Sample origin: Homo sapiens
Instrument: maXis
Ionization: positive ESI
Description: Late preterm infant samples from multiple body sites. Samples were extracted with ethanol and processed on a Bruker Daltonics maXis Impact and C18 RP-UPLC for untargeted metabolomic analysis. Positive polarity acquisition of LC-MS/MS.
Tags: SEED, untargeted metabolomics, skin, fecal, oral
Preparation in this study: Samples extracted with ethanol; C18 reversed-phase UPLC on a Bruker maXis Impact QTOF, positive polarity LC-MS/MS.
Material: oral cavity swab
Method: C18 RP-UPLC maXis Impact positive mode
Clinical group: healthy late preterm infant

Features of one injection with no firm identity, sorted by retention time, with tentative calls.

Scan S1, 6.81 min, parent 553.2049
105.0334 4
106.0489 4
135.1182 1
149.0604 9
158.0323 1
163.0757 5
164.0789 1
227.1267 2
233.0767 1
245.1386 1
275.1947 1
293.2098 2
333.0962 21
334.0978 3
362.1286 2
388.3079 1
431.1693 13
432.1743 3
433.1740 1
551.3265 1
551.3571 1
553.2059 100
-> Likely formula C28H34O10 ([M+Na]+, ion C28H34NaO10+).
Candidates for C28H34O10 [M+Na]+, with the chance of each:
bis[2-(2-benzoyloxyethoxy)ethyl] hexanedioate, O=C(CCCCC(=O)OCCOCCOC(=O)c1ccccc1)OCCOCCOC(=O)c1ccccc1 0.07
O=C(CCC(=O)OCCOCCOC(=O)c1ccccc1)OCCCOCCCOC(=O)c1ccccc1 (in silico) 0.04
not listed 0.89
Peak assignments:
105.0334 = C7H5O+
149.0604 = C9H9O2+
163.0757 = C10H11O2+
233.0767 = C11H14NaO4+
553.2059 = C28H34NaO10+ precursor

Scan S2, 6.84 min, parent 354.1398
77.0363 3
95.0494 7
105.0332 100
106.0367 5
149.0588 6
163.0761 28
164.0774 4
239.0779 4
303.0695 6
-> No formula scored well. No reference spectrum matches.

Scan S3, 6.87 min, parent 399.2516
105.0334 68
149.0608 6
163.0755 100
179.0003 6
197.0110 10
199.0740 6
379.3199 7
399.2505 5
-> [M+H]+ of C18H39O7P; best candidate, uncertain: Tri(butoxyethyl)phosphate, CCCCOCCOP(=O)(OCCOCCCC)OCCOCCCC. This scan alone may not settle the call.
Candidates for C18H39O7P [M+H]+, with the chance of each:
Tri(butoxyethyl)phosphate, CCCCOCCOP(=O)(OCCOCCCC)OCCOCCCC 0.73
tris[1-(2-methylpropoxy)ethyl] phosphate, CC(C)COC(C)OP(=O)(OC(C)OCC(C)C)OC(C)OCC(C)C 0.03
tris[2-(2-methylpropoxy)ethyl] phosphate, CC(C)COCCOP(=O)(OCCOCC(C)C)OCCOCC(C)C 0.03
not listed 0.21
Peak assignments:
105.0334 = C7H5O+
149.0608 = C9H9O2+
163.0755 = C10H11O2+
399.2505 = C18H40O7P+ precursor

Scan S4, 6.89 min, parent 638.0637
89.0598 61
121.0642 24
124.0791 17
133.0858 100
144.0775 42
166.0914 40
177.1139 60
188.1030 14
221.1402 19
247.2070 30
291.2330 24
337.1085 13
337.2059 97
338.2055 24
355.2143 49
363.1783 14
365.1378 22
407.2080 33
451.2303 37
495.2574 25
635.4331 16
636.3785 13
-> By mass alone: 89.0598 C4H9O2+. Possible markers: 89.0598 (polyethylene glycol unit). No formula scored well. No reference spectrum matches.

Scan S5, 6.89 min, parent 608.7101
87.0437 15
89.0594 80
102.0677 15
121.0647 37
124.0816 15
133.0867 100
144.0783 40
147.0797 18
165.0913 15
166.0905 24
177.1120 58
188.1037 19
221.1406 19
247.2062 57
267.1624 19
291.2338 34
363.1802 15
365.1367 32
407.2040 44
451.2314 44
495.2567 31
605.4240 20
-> By mass alone: 89.0594 C4H9O2+, 87.0437 C4H7O2+. Possible markers: 89.0594 (polyethylene glycol unit). No formula scored well. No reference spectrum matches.

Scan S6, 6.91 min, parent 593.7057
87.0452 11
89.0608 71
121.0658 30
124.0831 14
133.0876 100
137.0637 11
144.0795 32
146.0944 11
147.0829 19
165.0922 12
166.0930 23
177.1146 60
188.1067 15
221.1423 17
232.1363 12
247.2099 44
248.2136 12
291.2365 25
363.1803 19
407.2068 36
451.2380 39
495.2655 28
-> By mass alone: 89.0608 C4H9O2+, 87.0452 C4H7O2+. Possible markers: 89.0608 (polyethylene glycol unit). No formula scored well. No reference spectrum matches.

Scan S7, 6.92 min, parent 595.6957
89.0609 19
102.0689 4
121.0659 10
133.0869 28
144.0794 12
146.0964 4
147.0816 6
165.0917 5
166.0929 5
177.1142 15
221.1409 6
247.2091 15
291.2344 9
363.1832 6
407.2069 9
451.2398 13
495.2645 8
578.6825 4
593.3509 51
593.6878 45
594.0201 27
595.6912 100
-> By mass alone: 89.0609 C4H9O2+. Possible markers: 89.0609 (polyethylene glycol unit). No formula scored well. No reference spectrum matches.

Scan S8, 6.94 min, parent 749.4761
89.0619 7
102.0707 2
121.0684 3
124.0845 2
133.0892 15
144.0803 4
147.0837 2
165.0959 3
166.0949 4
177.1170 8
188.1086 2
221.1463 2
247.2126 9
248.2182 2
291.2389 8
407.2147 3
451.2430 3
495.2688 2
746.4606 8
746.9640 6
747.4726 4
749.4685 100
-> No formula scored well. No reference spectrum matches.

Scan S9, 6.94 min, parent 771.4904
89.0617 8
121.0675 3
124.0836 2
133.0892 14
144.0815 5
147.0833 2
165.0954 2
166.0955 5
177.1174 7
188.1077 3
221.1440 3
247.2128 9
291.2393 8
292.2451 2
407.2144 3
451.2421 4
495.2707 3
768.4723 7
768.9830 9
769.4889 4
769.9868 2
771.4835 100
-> By mass alone: 89.0617 C4H9O2+. Possible markers: 89.0617 (polyethylene glycol unit). No formula scored well. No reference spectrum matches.

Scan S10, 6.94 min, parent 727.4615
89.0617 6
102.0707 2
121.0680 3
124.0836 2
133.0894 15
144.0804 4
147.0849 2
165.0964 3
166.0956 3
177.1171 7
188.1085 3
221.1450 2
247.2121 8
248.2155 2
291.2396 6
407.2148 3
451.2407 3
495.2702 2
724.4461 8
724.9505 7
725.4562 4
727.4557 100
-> By mass alone: 89.0617 C4H9O2+. Possible markers: 89.0617 (polyethylene glycol unit). No formula scored well. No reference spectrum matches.

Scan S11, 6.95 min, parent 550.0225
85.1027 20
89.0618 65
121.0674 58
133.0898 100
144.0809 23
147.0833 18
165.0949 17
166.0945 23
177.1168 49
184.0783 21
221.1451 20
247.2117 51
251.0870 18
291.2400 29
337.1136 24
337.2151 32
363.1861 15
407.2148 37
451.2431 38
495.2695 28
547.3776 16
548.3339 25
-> By mass alone: 85.1027 C6H13+. No formula scored well. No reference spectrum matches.

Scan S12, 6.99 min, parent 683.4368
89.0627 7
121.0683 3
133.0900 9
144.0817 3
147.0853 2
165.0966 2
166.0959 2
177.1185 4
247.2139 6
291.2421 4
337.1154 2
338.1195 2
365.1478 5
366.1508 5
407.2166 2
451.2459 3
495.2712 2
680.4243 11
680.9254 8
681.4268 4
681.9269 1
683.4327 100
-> Best ion formula, uncertain: C35H64NaO11+. This scan alone may not settle the call.

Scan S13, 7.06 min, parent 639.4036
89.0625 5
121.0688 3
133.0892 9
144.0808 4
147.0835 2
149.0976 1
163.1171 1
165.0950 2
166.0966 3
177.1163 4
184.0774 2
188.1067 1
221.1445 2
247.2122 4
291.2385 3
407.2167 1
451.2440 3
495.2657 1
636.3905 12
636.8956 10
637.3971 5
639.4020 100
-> Best ion formula, uncertain: C33H60NaO10+. This scan alone may not settle the call.

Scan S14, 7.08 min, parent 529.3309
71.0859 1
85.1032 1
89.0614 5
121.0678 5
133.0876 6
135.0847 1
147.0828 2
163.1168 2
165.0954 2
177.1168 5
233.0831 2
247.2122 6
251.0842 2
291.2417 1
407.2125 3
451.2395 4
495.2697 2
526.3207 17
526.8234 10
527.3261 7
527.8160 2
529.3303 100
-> By mass alone: 89.0614 C4H9O2+, 85.1032 C6H13+, 71.0859 C5H11+. Possible markers: 89.0614 (polyethylene glycol unit). No formula scored well. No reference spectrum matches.

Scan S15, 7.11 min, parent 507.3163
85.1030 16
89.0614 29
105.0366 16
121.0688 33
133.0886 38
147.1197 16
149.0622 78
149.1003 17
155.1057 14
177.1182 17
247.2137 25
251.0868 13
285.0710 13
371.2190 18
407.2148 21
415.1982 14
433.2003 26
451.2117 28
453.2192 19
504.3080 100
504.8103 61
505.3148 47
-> By mass alone: 89.0614 C4H9O2+, 85.1030 C6H13+. Possible markers: 89.0614 (polyethylene glycol unit). No formula scored well. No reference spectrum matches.

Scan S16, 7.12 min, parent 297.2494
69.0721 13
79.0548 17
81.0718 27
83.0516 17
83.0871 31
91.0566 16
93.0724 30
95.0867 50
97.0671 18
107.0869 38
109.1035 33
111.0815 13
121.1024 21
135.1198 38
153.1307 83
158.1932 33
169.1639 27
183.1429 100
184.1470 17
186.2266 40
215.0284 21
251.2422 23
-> Mass differences fit CH2O2 to 251.2422. By mass alone: 95.0867 C7H11+, 83.0871 C6H11+, 81.0718 C6H9+. No formula scored well. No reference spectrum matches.

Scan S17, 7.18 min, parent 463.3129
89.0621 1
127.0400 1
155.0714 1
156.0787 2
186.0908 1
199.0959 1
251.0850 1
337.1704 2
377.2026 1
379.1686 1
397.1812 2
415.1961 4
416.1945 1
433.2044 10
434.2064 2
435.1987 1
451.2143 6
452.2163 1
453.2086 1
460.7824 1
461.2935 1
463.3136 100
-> Best ion formula, uncertain: C24H44N2NaO5+. This ion alone may not settle the call.

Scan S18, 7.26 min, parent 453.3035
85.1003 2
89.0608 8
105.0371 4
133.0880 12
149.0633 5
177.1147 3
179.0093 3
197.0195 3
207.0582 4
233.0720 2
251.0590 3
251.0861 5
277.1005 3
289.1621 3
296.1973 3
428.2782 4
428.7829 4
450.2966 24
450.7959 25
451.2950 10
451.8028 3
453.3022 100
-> Best ion formula, uncertain: C22H45O9+. This spectrum alone may not be enough to confirm it.

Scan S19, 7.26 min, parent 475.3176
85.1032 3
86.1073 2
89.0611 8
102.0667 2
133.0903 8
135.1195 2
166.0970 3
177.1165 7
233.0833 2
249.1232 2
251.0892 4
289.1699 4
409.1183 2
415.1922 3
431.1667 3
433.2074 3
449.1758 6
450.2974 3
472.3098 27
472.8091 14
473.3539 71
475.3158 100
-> Best ion formula, uncertain: C27H43N2O5+. This spectrum alone may not be enough to confirm it.

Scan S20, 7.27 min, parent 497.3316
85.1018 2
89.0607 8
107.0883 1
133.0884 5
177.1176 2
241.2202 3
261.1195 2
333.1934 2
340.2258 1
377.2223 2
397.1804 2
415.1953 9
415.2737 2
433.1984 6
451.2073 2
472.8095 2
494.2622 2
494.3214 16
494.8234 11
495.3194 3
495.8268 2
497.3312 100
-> By mass alone: 89.0607 C4H9O2+, 85.1018 C6H13+. Possible markers: 89.0607 (polyethylene glycol unit). No formula scored well. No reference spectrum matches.

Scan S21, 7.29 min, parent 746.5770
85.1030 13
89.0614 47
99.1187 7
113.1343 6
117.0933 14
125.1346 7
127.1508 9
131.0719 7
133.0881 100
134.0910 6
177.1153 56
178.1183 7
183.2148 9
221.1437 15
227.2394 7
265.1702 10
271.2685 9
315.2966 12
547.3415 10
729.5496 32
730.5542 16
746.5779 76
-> Mass differences fit NH3 to 729.5496. By mass alone: 125.1346 C9H17+, 113.1343 C8H17+, 99.1187 C7H15+, 89.0614 C4H9O2+, 85.1030 C6H13+. Possible markers: 89.0614 (polyethylene glycol unit). No formula scored well. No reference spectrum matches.

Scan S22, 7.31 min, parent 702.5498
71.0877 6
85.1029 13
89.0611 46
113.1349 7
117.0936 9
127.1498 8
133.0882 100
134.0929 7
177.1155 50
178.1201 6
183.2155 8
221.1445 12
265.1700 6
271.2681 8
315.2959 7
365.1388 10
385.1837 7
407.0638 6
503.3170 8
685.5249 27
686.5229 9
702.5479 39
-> Mass differences fit NH3 to 685.5249. By mass alone: 127.1498 C9H19+, 89.0611 C4H9O2+, 85.1029 C6H13+. Possible markers: 89.0611 (polyethylene glycol unit). No formula scored well. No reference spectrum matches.
